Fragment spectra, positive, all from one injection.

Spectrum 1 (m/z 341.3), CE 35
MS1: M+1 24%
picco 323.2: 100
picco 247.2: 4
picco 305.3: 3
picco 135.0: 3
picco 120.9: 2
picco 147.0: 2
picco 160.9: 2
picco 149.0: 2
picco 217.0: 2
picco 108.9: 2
Tentative composition C23H33O2+. This spectrum alone may not be enough to confirm it. tR 4734 s.

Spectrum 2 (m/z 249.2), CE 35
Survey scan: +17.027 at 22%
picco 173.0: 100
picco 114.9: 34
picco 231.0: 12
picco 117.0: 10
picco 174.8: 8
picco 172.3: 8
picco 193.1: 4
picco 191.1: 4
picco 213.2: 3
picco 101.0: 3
Tentative composition C13H29O4+. This spectrum alone may not be enough to confirm it. tR 4744 s.

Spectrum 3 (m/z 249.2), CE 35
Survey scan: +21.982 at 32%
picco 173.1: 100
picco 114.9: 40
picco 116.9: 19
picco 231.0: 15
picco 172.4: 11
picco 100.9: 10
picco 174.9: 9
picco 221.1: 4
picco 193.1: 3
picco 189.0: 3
Tentative composition C13H29O4+. This spectrum alone may not be enough to confirm it. tR 4748 s.

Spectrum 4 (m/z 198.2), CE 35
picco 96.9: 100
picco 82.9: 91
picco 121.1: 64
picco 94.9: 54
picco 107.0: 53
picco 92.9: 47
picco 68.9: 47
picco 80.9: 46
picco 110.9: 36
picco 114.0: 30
Tentative composition C12H24NO+. This spectrum alone may not be enough to confirm it. tR 4752 s.

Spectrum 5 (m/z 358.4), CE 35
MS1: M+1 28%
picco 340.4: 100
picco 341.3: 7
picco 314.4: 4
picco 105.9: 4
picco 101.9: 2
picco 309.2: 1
Tentative composition C22H48NO2+. This spectrum alone may not be enough to confirm it. tR 4755 s.

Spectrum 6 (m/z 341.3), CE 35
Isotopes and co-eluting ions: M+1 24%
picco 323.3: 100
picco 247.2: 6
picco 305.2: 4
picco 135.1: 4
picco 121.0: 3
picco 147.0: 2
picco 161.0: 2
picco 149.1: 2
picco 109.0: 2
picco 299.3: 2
Tentative composition C23H33O2+. This spectrum alone may not be enough to confirm it. tR 4758 s.

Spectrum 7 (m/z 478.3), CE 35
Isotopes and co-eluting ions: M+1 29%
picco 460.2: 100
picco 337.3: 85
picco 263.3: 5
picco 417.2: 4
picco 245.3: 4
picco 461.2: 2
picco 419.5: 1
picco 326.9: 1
Tentative composition C23H45NO7P+. This spectrum alone may not be enough to confirm it. tR 4762 s.

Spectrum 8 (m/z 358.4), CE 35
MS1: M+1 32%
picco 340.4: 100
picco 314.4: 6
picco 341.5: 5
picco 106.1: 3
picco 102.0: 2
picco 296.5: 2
Tentative composition C22H48NO2+. This spectrum alone may not be enough to confirm it. tR 4763 s.

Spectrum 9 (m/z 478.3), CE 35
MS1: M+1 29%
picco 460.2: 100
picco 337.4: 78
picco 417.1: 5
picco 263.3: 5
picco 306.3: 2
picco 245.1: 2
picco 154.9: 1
Tentative composition C23H45NO7P+. This spectrum alone may not be enough to confirm it. tR 4766 s.

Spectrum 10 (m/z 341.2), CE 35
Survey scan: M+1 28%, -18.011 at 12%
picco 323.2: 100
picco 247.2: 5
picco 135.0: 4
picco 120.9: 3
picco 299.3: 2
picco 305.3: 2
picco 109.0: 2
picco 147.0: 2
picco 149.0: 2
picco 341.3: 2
Tentative composition C23H33O2+. This spectrum alone may not be enough to confirm it. tR 4767 s.

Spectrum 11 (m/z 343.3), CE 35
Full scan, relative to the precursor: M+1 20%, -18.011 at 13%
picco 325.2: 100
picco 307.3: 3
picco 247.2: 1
Tentative composition C20H39O2S+. This spectrum alone may not be enough to confirm it. tR 4771 s.

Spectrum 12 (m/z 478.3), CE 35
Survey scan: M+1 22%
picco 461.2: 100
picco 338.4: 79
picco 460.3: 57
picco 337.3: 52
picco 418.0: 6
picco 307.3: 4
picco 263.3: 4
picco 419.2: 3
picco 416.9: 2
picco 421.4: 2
Tentative composition C23H45NO7P+. This spectrum alone may not be enough to confirm it. tR 4771 s.

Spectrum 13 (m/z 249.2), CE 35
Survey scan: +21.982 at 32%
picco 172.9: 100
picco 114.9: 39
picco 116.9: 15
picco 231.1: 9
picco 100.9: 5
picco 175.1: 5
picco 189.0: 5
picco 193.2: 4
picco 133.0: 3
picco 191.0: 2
Tentative composition C13H29O4+. This spectrum alone may not be enough to confirm it. tR 4772 s.

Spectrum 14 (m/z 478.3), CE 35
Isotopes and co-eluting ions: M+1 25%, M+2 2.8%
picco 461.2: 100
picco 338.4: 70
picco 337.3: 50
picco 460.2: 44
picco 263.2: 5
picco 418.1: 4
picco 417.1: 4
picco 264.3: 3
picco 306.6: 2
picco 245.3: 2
Tentative composition C23H45NO7P+. This spectrum alone may not be enough to confirm it. tR 4775 s.

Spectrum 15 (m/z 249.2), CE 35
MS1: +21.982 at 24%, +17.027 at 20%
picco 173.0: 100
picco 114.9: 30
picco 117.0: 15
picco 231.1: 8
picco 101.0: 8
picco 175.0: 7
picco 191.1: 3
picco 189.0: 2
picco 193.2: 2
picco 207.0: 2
Tentative composition C13H29O4+. This spectrum alone may not be enough to confirm it. tR 4780 s.

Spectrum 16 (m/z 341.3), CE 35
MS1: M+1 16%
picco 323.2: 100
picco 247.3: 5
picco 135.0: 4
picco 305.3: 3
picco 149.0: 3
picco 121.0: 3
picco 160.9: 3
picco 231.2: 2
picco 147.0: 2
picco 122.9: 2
Tentative composition C23H33O2+. This spectrum alone may not be enough to confirm it. tR 4787 s.

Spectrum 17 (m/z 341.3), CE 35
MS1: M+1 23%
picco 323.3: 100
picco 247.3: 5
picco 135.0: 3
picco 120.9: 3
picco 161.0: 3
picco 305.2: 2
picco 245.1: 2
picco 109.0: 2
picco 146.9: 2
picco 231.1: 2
Tentative composition C23H33O2+. This spectrum alone may not be enough to confirm it. tR 4790 s.

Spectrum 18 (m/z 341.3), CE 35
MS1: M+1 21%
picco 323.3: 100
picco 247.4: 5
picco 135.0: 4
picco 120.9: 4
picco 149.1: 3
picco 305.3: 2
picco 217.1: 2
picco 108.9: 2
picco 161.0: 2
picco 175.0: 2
Tentative composition C23H33O2+. This spectrum alone may not be enough to confirm it. tR 4794 s.

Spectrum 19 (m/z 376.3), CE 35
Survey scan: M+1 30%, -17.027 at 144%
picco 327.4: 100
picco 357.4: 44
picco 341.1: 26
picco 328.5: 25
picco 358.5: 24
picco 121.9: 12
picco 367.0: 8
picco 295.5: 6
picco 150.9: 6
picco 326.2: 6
Tentative composition C20H42NO3S+. This spectrum alone may not be enough to confirm it. tR 4799 s.

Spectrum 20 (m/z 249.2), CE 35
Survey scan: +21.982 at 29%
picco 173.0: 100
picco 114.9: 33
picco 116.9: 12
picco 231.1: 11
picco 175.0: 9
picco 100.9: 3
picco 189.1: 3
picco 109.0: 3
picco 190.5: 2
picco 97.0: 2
Tentative composition C13H29O4+. This spectrum alone may not be enough to confirm it. tR 4806 s.

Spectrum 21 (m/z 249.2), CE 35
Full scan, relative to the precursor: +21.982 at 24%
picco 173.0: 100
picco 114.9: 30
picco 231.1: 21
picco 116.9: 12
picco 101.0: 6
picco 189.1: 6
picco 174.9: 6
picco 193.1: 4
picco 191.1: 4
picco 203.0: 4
Tentative composition C13H29O4+. This spectrum alone may not be enough to confirm it. tR 4809 s.

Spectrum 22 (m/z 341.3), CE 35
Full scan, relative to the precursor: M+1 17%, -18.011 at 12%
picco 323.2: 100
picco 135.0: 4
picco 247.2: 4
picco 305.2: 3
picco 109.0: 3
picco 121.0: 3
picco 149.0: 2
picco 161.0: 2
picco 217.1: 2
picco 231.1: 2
Tentative composition C23H33O2+. This spectrum alone may not be enough to confirm it. tR 4817 s.

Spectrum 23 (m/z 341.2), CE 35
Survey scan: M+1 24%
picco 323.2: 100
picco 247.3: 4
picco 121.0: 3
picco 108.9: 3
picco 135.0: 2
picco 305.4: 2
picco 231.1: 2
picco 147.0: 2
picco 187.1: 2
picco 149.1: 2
Tentative composition C23H33O2+. This spectrum alone may not be enough to confirm it. tR 4821 s.

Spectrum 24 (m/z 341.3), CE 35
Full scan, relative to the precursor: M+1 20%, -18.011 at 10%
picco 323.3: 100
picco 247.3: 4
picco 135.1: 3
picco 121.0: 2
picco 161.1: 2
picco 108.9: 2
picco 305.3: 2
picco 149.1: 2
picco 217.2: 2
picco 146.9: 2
Tentative composition C23H33O2+. This spectrum alone may not be enough to confirm it. tR 4825 s.

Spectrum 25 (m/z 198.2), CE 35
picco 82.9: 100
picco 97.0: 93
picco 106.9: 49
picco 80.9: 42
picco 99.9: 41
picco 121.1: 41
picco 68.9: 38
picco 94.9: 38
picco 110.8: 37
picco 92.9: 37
Tentative composition C12H24NO+. This spectrum alone may not be enough to confirm it. tR 4829 s.

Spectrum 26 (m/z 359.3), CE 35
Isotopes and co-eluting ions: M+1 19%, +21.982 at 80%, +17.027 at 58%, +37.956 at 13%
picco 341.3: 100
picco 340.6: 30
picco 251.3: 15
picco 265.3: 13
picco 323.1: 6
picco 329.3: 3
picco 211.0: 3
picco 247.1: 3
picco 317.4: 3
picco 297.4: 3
Tentative composition C23H35O3+. This spectrum alone may not be enough to confirm it. tR 4835 s.

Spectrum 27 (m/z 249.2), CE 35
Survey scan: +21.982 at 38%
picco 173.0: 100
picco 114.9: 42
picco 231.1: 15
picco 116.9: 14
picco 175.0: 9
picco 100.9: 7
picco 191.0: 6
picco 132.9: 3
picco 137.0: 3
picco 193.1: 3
Tentative composition C13H29O4+. This spectrum alone may not be enough to confirm it. tR 4836 s.

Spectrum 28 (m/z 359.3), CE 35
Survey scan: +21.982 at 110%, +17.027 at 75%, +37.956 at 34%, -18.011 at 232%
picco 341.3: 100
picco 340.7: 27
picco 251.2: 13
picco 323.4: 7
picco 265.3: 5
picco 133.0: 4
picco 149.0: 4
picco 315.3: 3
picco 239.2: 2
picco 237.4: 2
Tentative composition C23H35O3+. This spectrum alone may not be enough to confirm it. tR 4840 s.

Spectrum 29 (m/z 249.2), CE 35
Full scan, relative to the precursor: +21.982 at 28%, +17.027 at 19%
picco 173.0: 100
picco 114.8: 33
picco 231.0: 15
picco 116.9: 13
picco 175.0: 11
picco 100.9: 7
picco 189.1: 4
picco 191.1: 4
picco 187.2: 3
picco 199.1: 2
Tentative composition C13H29O4+. This spectrum alone may not be enough to confirm it. tR 4840 s.

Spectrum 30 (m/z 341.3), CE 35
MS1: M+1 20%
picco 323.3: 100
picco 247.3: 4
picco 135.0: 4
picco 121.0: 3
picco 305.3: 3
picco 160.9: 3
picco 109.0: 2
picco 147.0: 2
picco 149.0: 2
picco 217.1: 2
Tentative composition C23H33O2+. This spectrum alone may not be enough to confirm it. tR 4847 s.

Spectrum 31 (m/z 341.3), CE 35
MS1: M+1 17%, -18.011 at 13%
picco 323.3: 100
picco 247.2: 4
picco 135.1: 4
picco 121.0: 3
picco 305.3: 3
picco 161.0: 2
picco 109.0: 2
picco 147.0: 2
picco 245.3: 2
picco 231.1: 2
Tentative composition C23H33O2+. This spectrum alone may not be enough to confirm it. tR 4851 s.

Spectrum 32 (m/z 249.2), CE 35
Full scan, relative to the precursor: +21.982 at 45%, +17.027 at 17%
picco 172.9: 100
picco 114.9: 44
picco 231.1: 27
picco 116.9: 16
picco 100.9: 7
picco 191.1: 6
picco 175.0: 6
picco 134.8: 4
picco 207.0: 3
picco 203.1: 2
Tentative composition C13H29O4+. This spectrum alone may not be enough to confirm it. tR 4860 s.

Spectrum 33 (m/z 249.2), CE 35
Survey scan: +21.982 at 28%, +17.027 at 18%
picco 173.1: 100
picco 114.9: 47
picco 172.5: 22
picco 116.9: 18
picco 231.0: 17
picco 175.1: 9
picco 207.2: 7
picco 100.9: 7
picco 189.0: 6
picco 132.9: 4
Tentative composition C13H29O4+. This spectrum alone may not be enough to confirm it. tR 4866 s.

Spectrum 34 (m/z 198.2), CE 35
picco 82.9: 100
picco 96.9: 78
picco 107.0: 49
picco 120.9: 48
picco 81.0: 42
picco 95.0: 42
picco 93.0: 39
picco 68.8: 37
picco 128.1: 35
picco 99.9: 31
Tentative composition C12H24NO+. This spectrum alone may not be enough to confirm it. tR 4875 s.

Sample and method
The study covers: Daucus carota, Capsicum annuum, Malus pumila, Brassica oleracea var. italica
Acquired on: LTQ-FT (Thermo Fisher Scientific)
This injection: organism: Vitis sp.; tissue: flesh of fruit; isolate: KDRI2022_SE62_KP007
Dataset: LC-MS analysis of 15 vegetables and fruits
